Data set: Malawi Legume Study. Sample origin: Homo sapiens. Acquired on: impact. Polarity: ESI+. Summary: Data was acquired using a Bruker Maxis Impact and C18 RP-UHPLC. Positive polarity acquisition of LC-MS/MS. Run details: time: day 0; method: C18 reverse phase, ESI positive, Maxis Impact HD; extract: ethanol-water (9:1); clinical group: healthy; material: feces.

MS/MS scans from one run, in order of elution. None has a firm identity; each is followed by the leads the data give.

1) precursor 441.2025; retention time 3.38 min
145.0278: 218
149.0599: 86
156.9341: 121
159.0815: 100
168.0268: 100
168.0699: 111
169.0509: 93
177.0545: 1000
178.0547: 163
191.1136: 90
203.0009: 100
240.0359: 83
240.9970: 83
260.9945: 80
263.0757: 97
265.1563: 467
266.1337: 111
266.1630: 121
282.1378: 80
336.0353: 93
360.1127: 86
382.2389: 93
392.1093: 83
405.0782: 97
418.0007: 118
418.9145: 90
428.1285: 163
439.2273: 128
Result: [M+H]+ of C24H28N2O6; probably Diferuloyl putrescine, COc1cc(C=CC(=O)NCCCCNC(=O)C=Cc2ccc(O)c(OC)c2)ccc1O or a near isomer. (p = 0.74).
Possible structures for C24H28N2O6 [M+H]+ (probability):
- Diferuloyl putrescine, COc1cc(C=CC(=O)NCCCCNC(=O)C=Cc2ccc(O)c(OC)c2)ccc1O (45%)
- COc1ccc(C=CC(=O)NCCCCNC(=O)C=Cc2ccc(OC)c(O)c2)cc1O (11%)
- not listed (44%)
Assigned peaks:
- m/z 265.1563 C14H21N2O3+ (C10H8O3 lost)
- m/z 177.0545 C10H9O3+
- m/z 159.0815 C11H11O+
- m/z 149.0599 C9H9O2+
- m/z 145.0278 C9H5O2+

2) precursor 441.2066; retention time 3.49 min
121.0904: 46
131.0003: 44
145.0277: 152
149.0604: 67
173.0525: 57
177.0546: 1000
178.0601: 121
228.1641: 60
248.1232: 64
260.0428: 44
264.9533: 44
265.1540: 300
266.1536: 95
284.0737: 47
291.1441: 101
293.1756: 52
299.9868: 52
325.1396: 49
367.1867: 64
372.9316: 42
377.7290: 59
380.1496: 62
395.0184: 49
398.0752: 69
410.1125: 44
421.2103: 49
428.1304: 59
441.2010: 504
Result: Tentative composition C24H34KO5+. A better scan would help confirm this. (p = 0.73).
Assigned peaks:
- m/z 441.2010 C24H34KO5+ precursor
- m/z 325.1396 C15H26KO5+ (C9H8 lost)
- m/z 293.1756 C17H25O4+ (C7H9KO lost)
- m/z 177.0546 C10H9O3+
- m/z 149.0604 C9H9O2+
- m/z 145.0277 C9H5O2+

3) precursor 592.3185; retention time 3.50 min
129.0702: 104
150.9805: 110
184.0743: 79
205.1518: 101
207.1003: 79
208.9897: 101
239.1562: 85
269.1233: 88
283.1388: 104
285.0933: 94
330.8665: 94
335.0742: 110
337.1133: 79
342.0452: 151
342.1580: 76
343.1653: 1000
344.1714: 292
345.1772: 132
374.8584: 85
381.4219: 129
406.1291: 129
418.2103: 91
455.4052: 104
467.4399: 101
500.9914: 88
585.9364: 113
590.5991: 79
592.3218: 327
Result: Tentative composition C37H42N3O4+.
